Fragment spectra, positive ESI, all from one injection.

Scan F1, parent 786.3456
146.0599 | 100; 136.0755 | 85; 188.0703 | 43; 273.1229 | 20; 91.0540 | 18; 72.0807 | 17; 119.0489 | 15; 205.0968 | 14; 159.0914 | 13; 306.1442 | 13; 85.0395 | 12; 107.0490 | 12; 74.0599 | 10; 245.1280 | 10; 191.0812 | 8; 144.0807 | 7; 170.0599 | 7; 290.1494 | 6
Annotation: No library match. No confident formula. By mass alone: 159.0914 C10H11N2+, 144.0807 C10H10N+, 136.0755 C8H10NO+, 107.0490 C7H7O+, 91.0540 C7H7+, 85.0395 C3H5N2O+, 74.0599 C3H8NO+, 72.0807 C4H10N+. Commonly read as 136.0755 (tyrosine immonium), 91.0540 (benzyl or tropylium), though other structures fit. CE 27.5.

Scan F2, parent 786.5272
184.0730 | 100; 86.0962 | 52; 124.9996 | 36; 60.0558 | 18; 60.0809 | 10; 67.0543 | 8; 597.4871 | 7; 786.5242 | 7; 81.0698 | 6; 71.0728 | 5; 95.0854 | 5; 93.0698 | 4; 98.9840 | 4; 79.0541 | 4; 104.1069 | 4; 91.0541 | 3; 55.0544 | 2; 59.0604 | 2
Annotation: Likely the lipid PC 34:4;O2 (C42H76NO10P, [M+H]+). Estimated probability 0.77. CE 27.5.
Peaks:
- 786.5242 precursor
- 184.0730 C5H15NO4P+
- 124.9996 C2H6O4P+
- 98.9840 H4O4P+
- 95.0854 C7H11+
- 93.0698 C7H9+
- 86.0962 C5H12N+
- 81.0698 C6H9+
- 79.0541 C6H7+
- 67.0543 C5H7+
- 60.0809 C3H10N+

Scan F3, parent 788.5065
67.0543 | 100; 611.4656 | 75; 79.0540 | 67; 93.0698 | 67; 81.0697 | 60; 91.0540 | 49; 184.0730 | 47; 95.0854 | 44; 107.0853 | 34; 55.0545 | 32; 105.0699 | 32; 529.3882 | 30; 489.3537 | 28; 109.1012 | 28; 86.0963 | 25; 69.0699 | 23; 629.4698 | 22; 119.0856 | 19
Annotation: Best ion formula, uncertain: C41H75NO11P+. Estimated probability 0.57. CE 27.5.
Peaks:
- 629.4698 C39H66O4P+
- 529.3882 C33H53O5+
- 184.0730 C5H15NO4P+
- 119.0856 C9H11+
- 109.1012 C8H13+
- 107.0853 C8H11+
- 105.0699 C8H9+
- 95.0854 C7H11+
- 93.0698 C7H9+
- 91.0540 C7H7+
- 81.0697 C6H9+
- 79.0540 C6H7+
- 69.0699 C5H9+
- 67.0543 C5H7+
- 55.0545 C4H7+

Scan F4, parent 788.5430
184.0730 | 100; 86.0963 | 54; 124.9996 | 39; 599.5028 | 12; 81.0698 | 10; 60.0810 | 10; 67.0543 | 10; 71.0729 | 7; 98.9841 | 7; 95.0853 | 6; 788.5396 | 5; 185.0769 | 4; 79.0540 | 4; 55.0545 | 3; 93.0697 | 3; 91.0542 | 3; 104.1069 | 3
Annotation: Likely the lipid PS 36:2 (C42H78NO10P, [M+H]+). Estimated probability 0.83. CE 27.5.
Peaks:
- 788.5396 precursor
- 599.5028 C39H67O4+
- 184.0730 C5H15NO4P+
- 124.9996 C2H6O4P+
- 98.9841 H4O4P+
- 95.0853 C7H11+
- 86.0963 C5H12N+
- 81.0698 C6H9+
- 67.0543 C5H7+
- 60.0810 C3H10N+

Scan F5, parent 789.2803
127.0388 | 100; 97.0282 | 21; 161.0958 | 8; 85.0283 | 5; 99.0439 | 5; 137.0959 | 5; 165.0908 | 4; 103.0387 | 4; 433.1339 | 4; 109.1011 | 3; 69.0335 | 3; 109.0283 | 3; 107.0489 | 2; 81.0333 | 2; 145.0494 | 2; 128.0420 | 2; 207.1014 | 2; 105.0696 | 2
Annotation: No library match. No confident formula. By mass alone: 127.0388 C6H7O3+, 97.0282 C5H5O2+, 85.0283 C4H5O2+. CE 27.5.

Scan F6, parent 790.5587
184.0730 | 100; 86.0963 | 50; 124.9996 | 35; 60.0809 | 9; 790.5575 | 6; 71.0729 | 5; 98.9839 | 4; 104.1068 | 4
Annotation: A weak lead: PC 34:2;O2, C42H80NO10P, [M+H]+. Estimated probability 0.64. CE 27.5.
Peaks:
- 790.5575 precursor
- 184.0730 C5H15NO4P+
- 124.9996 C2H6O4P+
- 98.9839 H4O4P+
- 86.0963 C5H12N+
- 60.0809 C3H10N+

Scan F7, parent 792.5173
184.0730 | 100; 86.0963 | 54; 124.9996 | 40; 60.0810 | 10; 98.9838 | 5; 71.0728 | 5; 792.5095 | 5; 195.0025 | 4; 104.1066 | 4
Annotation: A weak lead: PC 36:7;O, C44H74NO9P, [M+H]+. Estimated probability 0.64. CE 27.5.
Peaks:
- 792.5095 precursor
- 184.0730 C5H15NO4P+
- 124.9996 C2H6O4P+
- 98.9838 H4O4P+
- 86.0963 C5H12N+
- 60.0810 C3H10N+

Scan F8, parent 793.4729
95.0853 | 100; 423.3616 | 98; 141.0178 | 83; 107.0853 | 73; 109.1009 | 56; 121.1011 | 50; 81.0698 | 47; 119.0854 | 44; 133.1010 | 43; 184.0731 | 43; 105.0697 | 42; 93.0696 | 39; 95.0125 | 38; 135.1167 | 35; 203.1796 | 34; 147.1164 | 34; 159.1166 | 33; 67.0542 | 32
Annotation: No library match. No confident formula. By mass alone: 159.1166 C12H15+, 147.1164 C11H15+, 135.1167 C10H15+, 133.1010 C10H13+, 121.1011 C9H13+, 119.0854 C9H11+, 109.1009 C8H13+, 107.0853 C8H11+, 105.0697 C8H9+, 95.0853 C7H11+, 95.0125 C5H3O2+, 93.0696 C7H9+, 81.0698 C6H9+, 67.0542 C5H7+. CE 27.5.

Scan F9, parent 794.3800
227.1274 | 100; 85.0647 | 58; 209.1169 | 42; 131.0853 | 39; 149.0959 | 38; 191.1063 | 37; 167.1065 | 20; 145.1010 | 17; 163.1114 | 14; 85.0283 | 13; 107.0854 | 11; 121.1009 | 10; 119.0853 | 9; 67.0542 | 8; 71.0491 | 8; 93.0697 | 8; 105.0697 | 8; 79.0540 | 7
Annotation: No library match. No confident formula. By mass alone: 163.1114 C11H15O+, 149.0959 C10H13O+, 145.1010 C11H13+, 131.0853 C10H11+, 121.1009 C9H13+, 119.0853 C9H11+, 107.0854 C8H11+, 105.0697 C8H9+, 93.0697 C7H9+, 85.0647 C5H9O+, 85.0283 C4H5O2+, 79.0540 C6H7+, 71.0491 C4H7O+, 67.0542 C5H7+. CE 27.5.

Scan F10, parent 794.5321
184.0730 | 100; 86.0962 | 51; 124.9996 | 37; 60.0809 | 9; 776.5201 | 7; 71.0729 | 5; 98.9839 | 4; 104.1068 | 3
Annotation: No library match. No confident formula. By mass alone: 86.0962 C5H12N+, 60.0809 C3H10N+. CE 27.5.

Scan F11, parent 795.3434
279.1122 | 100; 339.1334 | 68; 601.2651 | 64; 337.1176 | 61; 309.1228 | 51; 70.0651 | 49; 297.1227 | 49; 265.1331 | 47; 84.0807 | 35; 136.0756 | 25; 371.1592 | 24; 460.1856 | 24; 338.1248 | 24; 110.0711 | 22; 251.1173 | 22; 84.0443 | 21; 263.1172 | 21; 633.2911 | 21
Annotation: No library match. No confident formula. Precursor loses C6H10O5 to 633.2911. By mass alone: 136.0756 C8H10NO+, 110.0711 C5H8N3+, 84.0807 C5H10N+, 84.0443 C4H6NO+, 70.0651 C4H8N+. Commonly read as 136.0756 (tyrosine immonium), 110.0711 (histidine immonium), 84.0807 (lysine or pipecolate immonium), though other structures fit. CE 27.5.

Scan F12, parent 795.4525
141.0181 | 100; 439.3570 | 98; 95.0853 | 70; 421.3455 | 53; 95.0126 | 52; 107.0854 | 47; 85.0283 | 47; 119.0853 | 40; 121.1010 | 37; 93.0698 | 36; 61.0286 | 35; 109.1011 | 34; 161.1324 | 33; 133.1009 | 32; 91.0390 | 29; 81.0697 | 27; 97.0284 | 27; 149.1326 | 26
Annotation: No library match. No confident formula. By mass alone: 161.1324 C12H17+, 149.1326 C11H17+, 141.0181 C6H5O4+, 133.1009 C10H13+, 121.1010 C9H13+, 119.0853 C9H11+, 109.1011 C8H13+, 107.0854 C8H11+, 97.0284 C5H5O2+, 95.0853 C7H11+, 95.0126 C5H3O2+, 93.0698 C7H9+, 91.0390 C3H7O3+, 85.0283 C4H5O2+, 81.0697 C6H9+, 61.0286 C2H5O2+. CE 27.5.

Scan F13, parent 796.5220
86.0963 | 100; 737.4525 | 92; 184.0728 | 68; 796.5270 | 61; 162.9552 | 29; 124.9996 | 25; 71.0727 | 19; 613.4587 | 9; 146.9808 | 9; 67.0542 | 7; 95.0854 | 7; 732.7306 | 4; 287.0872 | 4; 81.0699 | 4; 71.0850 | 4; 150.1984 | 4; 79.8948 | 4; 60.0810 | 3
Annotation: Best ion formula, uncertain: C42H80KNO8P+. Estimated probability 0.50. CE 27.5.
Peaks:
- 796.5270 precursor
- 737.4525 C39H71KO8P+ loss of C3H9N
- 162.9552 C2H5KO4P+
- 95.0854 C7H11+
- 86.0963 C5H12N+
- 81.0699 C6H9+
- 67.0542 C5H7+

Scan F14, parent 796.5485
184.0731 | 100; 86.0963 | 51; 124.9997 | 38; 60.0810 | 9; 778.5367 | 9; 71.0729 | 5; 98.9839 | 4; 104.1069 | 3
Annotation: Ion C44H79NO9P+, likely [M+H]+ of C44H78NO9P; structure open. Estimated probability 0.81. CE 27.5.
Peaks:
- 778.5367 C44H77NO8P+ loss of H2O
- 184.0731 C5H15NO4P+
- 124.9997 C2H6O4P+
- 98.9839 H4O4P+
- 86.0963 C5H12N+
- 60.0810 C3H10N+

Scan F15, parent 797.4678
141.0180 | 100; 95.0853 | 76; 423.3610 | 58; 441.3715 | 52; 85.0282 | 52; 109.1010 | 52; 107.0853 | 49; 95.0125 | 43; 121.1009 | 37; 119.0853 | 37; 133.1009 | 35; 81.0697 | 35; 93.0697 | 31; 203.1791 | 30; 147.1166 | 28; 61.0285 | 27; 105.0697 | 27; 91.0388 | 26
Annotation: [M+H]+ of C42H68O14; a weak lead is Soyasaponin III, CC1(C)CC(O)C2(C)CCC3(C)C(=CCC4C5(C)CCC(OC6OC(C(=O)O)C(O)C(O)C6OC6OC(CO)C(O)C(O)C6O)C(C)(CO)C5CCC43C)C2C1 or something close to it. Estimated probability 0.52. CE 27.5.
Ranked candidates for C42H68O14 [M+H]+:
- Soyasaponin III, CC1(C)CC(O)C2(C)CCC3(C)C(=CCC4C5(C)CCC(OC6OC(C(=O)O)C(O)C(O)C6OC6OC(CO)C(O)C(O)C6O)C(C)(CO)C5CCC43C)C2C1 (0.29)
- something else (0.71)
Peaks:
- 441.3715 C30H49O2+
- 423.3610 C30H47O+
- 203.1791 C15H23+
- 147.1166 C11H15+
- 141.0180 C6H5O4+
- 133.1009 C10H13+
- 121.1009 C9H13+
- 119.0853 C9H11+
- 109.1010 C8H13+
- 107.0853 C8H11+
- 105.0697 C8H9+
- 95.0853 C7H11+
- 95.0125 C5H3O2+
- 93.0697 C7H9+
- 91.0388 C3H7O3+
- 85.0282 C4H5O2+
- 81.0697 C6H9+
- 61.0285 C2H5O2+

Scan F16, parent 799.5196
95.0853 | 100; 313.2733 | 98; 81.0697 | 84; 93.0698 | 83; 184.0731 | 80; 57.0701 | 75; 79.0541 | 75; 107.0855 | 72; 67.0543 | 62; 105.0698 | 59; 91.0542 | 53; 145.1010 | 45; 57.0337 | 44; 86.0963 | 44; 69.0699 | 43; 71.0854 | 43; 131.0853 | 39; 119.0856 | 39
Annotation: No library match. No confident formula. By mass alone: 145.1010 C11H13+, 131.0853 C10H11+, 119.0856 C9H11+, 107.0855 C8H11+, 105.0698 C8H9+, 95.0853 C7H11+, 93.0698 C7H9+, 91.0542 C7H7+, 86.0963 C5H12N+, 81.0697 C6H9+, 79.0541 C6H7+, 71.0854 C5H11+, 69.0699 C5H9+, 67.0543 C5H7+, 57.0701 C4H9+, 57.0337 C3H5O+. Commonly read as 91.0542 (benzyl or tropylium), though other structures fit. CE 27.5.

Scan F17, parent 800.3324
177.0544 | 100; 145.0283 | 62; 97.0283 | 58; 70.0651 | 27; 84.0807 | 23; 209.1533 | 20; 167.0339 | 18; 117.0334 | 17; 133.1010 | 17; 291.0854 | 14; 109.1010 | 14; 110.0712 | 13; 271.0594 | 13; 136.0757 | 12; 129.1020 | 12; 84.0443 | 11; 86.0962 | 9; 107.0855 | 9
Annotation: Best ion formula, uncertain: C37H54NO18+. Estimated probability 0.88. CE 27.5.
Peaks:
- 291.0854 C15H15O6+
- 271.0594 C15H11O5+
- 209.1533 C13H21O2+
- 177.0544 C10H9O3+
- 167.0339 C8H7O4+
- 145.0283 C9H5O2+
- 133.1010 C10H13+
- 117.0334 C8H5O+
- 109.1010 C8H13+
- 107.0855 C8H11+
- 97.0283 C5H5O2+

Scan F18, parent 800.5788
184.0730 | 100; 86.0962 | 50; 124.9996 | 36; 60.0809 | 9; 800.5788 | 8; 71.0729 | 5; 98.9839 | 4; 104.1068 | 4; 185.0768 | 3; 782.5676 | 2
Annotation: Best ion formula, uncertain: C44H83NO9P+. Estimated probability 0.88. CE 27.5.
Peaks:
- 800.5788 precursor
- 184.0730 C5H15NO4P+
- 124.9996 C2H6O4P+
- 98.9839 H4O4P+
- 86.0962 C5H12N+
- 60.0809 C3H10N+

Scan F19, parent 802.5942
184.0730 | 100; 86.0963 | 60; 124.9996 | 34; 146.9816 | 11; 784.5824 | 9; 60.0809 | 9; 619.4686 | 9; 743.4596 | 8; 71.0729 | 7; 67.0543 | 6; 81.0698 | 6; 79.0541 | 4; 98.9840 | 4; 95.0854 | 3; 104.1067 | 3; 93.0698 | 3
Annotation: Likely the lipid PC 36:2;O (C44H84NO9P, [M+H]+). Estimated probability 0.90. CE 27.5.
Peaks:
- 784.5824 C44H83NO8P+ loss of H2O
- 619.4686 C34H68O7P+
- 184.0730 C5H15NO4P+
- 124.9996 C2H6O4P+
- 86.0963 C5H12N+
- 81.0698 C6H9+
- 67.0543 C5H7+
- 60.0809 C3H10N+

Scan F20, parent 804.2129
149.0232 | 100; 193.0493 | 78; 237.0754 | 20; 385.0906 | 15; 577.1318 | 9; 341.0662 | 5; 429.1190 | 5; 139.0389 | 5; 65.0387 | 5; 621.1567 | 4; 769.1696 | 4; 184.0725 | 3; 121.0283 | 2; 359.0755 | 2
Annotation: [M+NH4]+ of C40H34O17; a weak lead is O=C(O)c1ccc(C(=O)OCCOC(=O)c2ccc(C(=O)OCCOC(=O)c3ccc(C(=O)OCCOC(=O)c4ccc(C(=O)OCCO)cc4)cc3)cc2)cc1 or something close to it. Estimated probability 0.51. CE 27.5.
Ranked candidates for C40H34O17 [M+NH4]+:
- O=C(O)c1ccc(C(=O)OCCOC(=O)c2ccc(C(=O)OCCOC(=O)c3ccc(C(=O)OCCOC(=O)c4ccc(C(=O)OCCO)cc4)cc3)cc2)cc1 (0.35)
- something else (0.65)
Peaks:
- 577.1318 C30H25O12+
- 429.1190 C22H21O9+
- 385.0906 C20H17O8+
- 341.0662 C18H13O7+
- 237.0754 C12H13O5+
- 193.0493 C10H9O4+
- 149.0232 C8H5O3+
- 139.0389 C7H7O3+
- 65.0387 C5H5+

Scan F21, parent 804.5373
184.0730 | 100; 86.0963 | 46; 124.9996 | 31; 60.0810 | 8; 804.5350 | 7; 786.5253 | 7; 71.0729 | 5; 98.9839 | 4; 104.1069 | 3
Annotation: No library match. No confident formula. By mass alone: 86.0963 C5H12N+, 60.0810 C3H10N+. CE 27.5.

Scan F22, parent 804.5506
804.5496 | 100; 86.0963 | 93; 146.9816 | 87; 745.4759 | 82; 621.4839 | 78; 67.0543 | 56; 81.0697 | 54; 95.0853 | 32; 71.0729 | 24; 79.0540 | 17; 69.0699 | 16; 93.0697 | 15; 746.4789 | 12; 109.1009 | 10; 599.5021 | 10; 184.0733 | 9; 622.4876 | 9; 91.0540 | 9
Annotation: A weak lead: PC 36:4, C44H80NO8P, [M+Na]+. Estimated probability 0.59. CE 27.5.
Peaks:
- 804.5496 precursor
- 745.4759 C41H71NaO8P+ loss of C3H9N
- 146.9816 C2H5NaO4P+
- 109.1009 C8H13+
- 95.0853 C7H11+
- 93.0697 C7H9+
- 91.0540 C7H7+
- 86.0963 C5H12N+
- 81.0697 C6H9+
- 79.0540 C6H7+
- 69.0699 C5H9+
- 67.0543 C5H7+

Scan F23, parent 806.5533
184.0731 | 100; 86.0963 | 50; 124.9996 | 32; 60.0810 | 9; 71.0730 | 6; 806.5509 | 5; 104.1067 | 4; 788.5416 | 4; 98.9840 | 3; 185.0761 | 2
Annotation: Ion C42H81NO11P+, likely [M+H]+ of C42H80NO11P; structure open. Class: Glycerophospholipids. Estimated probability 0.79. CE 27.5.
Peaks:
- 806.5509 precursor
- 788.5416 C42H79NO10P+ loss of H2O
- 184.0731 C5H15NO4P+
- 124.9996 C2H6O4P+
- 104.1067 C5H14NO+
- 86.0963 C5H12N+
- 60.0810 C3H10N+

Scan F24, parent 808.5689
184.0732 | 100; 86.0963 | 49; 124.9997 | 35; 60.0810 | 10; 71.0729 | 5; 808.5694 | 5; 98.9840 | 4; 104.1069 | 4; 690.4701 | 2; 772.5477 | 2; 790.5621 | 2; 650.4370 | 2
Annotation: [M+H]+ of C42H82NO11P; a weak lead is CCCCCCCCCCCCCCCC(=O)OCC(COP(=O)([O-])OCC[N+](C)(C)C)OC(=O)CCCCCCCC1OOC(CCCCCCCC)O1 or something close to it. Estimated probability 0.53. CE 27.5.
Ranked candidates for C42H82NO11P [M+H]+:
- CCCCCCCCCCCCCCCC(=O)OCC(COP(=O)([O-])OCC[N+](C)(C)C)OC(=O)CCCCCCCC1OOC(CCCCCCCC)O1 (0.33)
- something else (0.67)
Peaks:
- 808.5694 precursor
- 184.0732 C5H15NO4P+
- 124.9997 C2H6O4P+
- 98.9840 H4O4P+
- 86.0963 C5H12N+
- 60.0810 C3H10N+

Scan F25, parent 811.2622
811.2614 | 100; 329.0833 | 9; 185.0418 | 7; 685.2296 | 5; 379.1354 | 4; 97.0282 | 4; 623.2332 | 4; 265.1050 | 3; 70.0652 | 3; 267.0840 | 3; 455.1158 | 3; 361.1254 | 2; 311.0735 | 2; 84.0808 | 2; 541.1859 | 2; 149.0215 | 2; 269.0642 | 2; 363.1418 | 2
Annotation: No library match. No confident formula. By mass alone: 97.0282 C5H5O2+, 84.0808 C5H10N+, 70.0652 C4H8N+. Commonly read as 84.0808 (lysine or pipecolate immonium), 70.0652 (proline immonium), though other structures fit. CE 27.5.

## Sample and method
Species named by the depositors: Glycine max
Mass spectrometer: Q Exactive
Project: Reference metabolome of Glycine max, several tissues, redundant spectra removed
